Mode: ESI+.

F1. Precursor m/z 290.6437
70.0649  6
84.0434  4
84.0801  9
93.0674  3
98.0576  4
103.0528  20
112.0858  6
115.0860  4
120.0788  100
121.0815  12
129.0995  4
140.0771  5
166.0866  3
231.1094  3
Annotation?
Low-mass fragments fit 84.0801 C5H10N+, 70.0649 C4H8N+. RT 2.7 min.

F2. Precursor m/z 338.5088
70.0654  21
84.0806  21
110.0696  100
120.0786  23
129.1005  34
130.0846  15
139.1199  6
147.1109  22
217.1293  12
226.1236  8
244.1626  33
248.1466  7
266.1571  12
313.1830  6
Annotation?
Low-mass fragments fit 84.0806 C5H10N+, 70.0654 C4H8N+. Often a marker: 84.0806 (lysine or pipecolate immonium), 70.0654 (proline immonium); isomers are possible. RT 2.7 min.

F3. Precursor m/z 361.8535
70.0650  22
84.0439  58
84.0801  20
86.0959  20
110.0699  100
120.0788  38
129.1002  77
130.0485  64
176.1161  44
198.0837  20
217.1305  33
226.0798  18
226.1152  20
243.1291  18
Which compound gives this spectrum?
Low-mass fragments fit 86.0959 C5H12N+, 84.0801 C5H10N+, 70.0650 C4H8N+. Often a marker: 86.0959 (leucine or isoleucine immonium), 84.0801 (lysine or pipecolate immonium), 70.0650 (proline immonium); isomers are possible. RT 2.7 min.

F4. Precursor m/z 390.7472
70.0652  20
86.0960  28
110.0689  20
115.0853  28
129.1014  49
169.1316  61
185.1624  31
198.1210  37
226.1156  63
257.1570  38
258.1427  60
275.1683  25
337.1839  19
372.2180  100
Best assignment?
Low-mass fragments fit 86.0960 C5H12N+, 70.0652 C4H8N+. Often a marker: 86.0960 (leucine or isoleucine immonium), 70.0652 (proline immonium); isomers are possible. RT 2.8 min.

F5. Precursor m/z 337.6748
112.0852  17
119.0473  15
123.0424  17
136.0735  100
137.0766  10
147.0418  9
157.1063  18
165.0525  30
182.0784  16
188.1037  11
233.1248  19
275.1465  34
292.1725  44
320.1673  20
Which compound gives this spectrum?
Unassigned. RT 2.8 min.

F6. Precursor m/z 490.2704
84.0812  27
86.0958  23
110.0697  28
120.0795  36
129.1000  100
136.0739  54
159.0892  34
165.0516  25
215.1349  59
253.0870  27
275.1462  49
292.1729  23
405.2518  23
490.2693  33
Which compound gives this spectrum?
Low-mass fragments fit 86.0958 C5H12N+, 84.0812 C5H10N+. Often a marker: 86.0958 (leucine or isoleucine immonium), 84.0812 (lysine or pipecolate immonium); isomers are possible. RT 2.8 min.

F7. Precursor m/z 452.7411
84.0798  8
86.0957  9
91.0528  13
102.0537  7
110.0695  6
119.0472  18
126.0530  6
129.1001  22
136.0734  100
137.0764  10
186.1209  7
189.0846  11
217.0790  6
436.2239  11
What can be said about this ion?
Low-mass fragments fit 86.0957 C5H12N+, 84.0798 C5H10N+. RT 2.8 min.

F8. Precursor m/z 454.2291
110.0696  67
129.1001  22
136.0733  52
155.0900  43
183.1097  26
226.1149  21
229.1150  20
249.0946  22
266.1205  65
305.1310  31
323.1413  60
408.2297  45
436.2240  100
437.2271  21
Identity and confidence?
No confident match or formula. RT 2.8 min.

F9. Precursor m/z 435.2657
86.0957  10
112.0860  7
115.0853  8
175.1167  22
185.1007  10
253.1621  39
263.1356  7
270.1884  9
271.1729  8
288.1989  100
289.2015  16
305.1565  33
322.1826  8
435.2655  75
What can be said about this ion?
Tentative composition C22H35N4O5+. The call may need more than this one scan. RT 2.8 min.
Peaks: 86.0957: C5H12N+ | 112.0860: C5H10N3+ | 263.1356: C9H19N4O5+ (C13H16 lost) | 270.1884: C18H24NO+ (C4H11N3O4 lost) | 271.1729: C18H23O2+ (C4H12N4O3 lost) | 288.1989: C18H26NO2+ (C4H9N3O3 lost) | 322.1826: C21H24NO2+ (CH11N3O3 lost) | 435.2655: C22H35N4O5+ precursor

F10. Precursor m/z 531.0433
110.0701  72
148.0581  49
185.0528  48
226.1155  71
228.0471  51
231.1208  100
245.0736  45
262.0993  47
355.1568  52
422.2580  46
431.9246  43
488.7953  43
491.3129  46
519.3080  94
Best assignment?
Not annotated. RT 2.9 min.

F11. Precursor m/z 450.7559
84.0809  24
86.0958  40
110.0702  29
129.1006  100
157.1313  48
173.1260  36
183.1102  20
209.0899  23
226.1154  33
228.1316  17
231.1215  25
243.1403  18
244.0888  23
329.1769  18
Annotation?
Low-mass fragments fit 86.0958 C5H12N+, 84.0809 C5H10N+. Often a marker: 86.0958 (leucine or isoleucine immonium), 84.0809 (lysine or pipecolate immonium); isomers are possible. RT 2.9 min.

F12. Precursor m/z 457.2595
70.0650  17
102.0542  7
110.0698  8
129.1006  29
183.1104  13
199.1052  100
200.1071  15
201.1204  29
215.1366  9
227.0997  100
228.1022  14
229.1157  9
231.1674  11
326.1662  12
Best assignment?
Low-mass fragments fit 102.0542 C4H8NO2+, 70.0650 C4H8N+. Often a marker: 70.0650 (proline immonium); isomers are possible. RT 2.9 min.

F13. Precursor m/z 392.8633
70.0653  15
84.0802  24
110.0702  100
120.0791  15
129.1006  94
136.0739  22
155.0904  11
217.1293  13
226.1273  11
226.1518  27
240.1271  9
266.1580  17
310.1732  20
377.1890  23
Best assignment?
Low-mass fragments fit 84.0802 C5H10N+, 70.0653 C4H8N+. Often a marker: 84.0802 (lysine or pipecolate immonium); isomers are possible. RT 2.9 min.

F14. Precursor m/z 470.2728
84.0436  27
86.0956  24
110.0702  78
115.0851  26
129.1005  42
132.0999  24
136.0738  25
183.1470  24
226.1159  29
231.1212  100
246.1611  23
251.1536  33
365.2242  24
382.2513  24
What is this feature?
Low-mass fragments fit 86.0956 C5H12N+. Often a marker: 86.0956 (leucine or isoleucine immonium); isomers are possible. RT 2.9 min.

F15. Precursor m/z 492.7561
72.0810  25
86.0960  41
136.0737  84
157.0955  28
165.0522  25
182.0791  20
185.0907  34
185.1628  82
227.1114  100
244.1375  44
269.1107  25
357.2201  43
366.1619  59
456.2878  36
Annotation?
Low-mass fragments fit 86.0960 C5H12N+, 72.0810 C4H10N+. Often a marker: 86.0960 (leucine or isoleucine immonium); isomers are possible. RT 2.9 min.

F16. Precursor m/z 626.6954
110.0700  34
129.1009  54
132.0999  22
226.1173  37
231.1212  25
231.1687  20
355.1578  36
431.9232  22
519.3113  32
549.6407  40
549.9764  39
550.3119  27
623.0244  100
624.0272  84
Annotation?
Not annotated. RT 3.0 min.

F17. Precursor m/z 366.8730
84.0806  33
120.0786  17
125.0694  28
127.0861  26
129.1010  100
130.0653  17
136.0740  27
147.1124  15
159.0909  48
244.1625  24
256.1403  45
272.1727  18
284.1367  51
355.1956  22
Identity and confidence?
Low-mass fragments fit 147.1124 C6H15N2O2+, 84.0806 C5H10N+. Often a marker: 84.0806 (lysine or pipecolate immonium); isomers are possible. RT 3.0 min.

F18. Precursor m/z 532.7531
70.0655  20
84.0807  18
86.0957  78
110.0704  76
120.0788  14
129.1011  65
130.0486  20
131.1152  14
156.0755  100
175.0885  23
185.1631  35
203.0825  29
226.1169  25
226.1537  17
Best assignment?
Low-mass fragments fit 86.0957 C5H12N+, 84.0807 C5H10N+, 70.0655 C4H8N+. Often a marker: 86.0957 (leucine or isoleucine immonium), 84.0807 (lysine or pipecolate immonium), 70.0655 (proline immonium); isomers are possible. RT 3.0 min.

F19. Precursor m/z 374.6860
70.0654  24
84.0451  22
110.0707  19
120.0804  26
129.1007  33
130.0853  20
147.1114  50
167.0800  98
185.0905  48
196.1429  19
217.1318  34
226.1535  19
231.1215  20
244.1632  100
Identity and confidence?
Low-mass fragments fit 84.0451 C4H6NO+, 70.0654 C4H8N+. Often a marker: 84.0451 (glutamate or glutamine fragment), 70.0654 (proline immonium); isomers are possible. RT 3.0 min.

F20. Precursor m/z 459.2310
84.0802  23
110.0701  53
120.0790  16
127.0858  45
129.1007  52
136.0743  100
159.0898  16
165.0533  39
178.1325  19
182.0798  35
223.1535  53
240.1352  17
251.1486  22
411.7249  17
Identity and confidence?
Low-mass fragments fit 84.0802 C5H10N+. Often a marker: 84.0802 (lysine or pipecolate immonium); isomers are possible. RT 3.0 min.

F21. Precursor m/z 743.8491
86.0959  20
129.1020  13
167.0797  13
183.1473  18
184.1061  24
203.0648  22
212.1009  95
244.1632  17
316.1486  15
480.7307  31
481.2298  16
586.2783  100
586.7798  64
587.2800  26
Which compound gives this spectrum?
Low-mass fragments fit 86.0959 C5H12N+. Often a marker: 86.0959 (leucine or isoleucine immonium); isomers are possible. RT 3.0 min.

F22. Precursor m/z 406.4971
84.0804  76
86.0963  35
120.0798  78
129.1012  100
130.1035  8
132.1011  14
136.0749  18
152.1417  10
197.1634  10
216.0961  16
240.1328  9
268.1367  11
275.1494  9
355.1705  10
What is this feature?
Low-mass fragments fit 86.0963 C5H12N+, 84.0804 C5H10N+. Often a marker: 86.0963 (leucine or isoleucine immonium), 84.0804 (lysine or pipecolate immonium); isomers are possible. RT 3.1 min.

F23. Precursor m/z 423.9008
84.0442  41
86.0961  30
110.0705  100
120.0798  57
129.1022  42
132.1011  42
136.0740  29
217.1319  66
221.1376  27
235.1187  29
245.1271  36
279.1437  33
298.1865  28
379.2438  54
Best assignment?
Low-mass fragments fit 86.0961 C5H12N+. Often a marker: 86.0961 (leucine or isoleucine immonium); isomers are possible. RT 3.1 min.

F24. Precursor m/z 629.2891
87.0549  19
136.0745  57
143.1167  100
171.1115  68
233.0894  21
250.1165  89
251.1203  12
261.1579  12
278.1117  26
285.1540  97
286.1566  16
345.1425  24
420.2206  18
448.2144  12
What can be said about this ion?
Low-mass fragments fit 87.0549 C3H7N2O+. RT 3.1 min.

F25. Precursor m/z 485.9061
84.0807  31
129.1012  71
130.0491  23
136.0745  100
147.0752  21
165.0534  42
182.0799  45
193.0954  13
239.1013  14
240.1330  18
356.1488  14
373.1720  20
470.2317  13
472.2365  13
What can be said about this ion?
Low-mass fragments fit 84.0807 C5H10N+. Often a marker: 84.0807 (lysine or pipecolate immonium); isomers are possible. RT 3.1 min.

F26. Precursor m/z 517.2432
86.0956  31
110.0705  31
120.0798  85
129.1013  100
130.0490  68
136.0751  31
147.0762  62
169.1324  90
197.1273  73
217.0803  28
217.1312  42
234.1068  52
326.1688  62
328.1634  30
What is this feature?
Low-mass fragments fit 147.0762 C5H11N2O3+, 86.0956 C5H12N+. Often a marker: 86.0956 (leucine or isoleucine immonium); isomers are possible. RT 3.1 min.

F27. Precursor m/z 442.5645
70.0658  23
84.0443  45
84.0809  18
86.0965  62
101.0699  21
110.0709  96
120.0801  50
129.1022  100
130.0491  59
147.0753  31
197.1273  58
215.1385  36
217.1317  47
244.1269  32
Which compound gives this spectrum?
Low-mass fragments fit 86.0965 C5H12N+, 84.0809 C5H10N+, 70.0658 C4H8N+. Often a marker: 86.0965 (leucine or isoleucine immonium), 84.0809 (lysine or pipecolate immonium), 70.0658 (proline immonium); isomers are possible. RT 3.1 min.

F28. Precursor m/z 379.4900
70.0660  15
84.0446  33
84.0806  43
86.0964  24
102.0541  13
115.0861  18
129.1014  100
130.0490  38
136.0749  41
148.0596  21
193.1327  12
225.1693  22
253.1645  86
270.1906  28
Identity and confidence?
Low-mass fragments fit 115.0861 C5H11N2O+, 102.0541 C4H8NO2+, 86.0964 C5H12N+, 84.0806 C5H10N+, 84.0446 C4H6NO+, 70.0660 C4H8N+. Often a marker: 86.0964 (leucine or isoleucine immonium), 84.0806 (lysine or pipecolate immonium), 84.0446 (glutamate or glutamine fragment); isomers are possible. RT 3.1 min.

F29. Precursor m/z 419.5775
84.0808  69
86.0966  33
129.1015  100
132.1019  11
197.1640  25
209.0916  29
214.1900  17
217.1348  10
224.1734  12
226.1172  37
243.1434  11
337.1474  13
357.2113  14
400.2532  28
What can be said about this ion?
Low-mass fragments fit 86.0966 C5H12N+, 84.0808 C5H10N+. Often a marker: 86.0966 (leucine or isoleucine immonium), 84.0808 (lysine or pipecolate immonium); isomers are possible. RT 3.1 min.

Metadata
Organism or sample type: Mus musculus
Mass spectrometer: impact
Sample: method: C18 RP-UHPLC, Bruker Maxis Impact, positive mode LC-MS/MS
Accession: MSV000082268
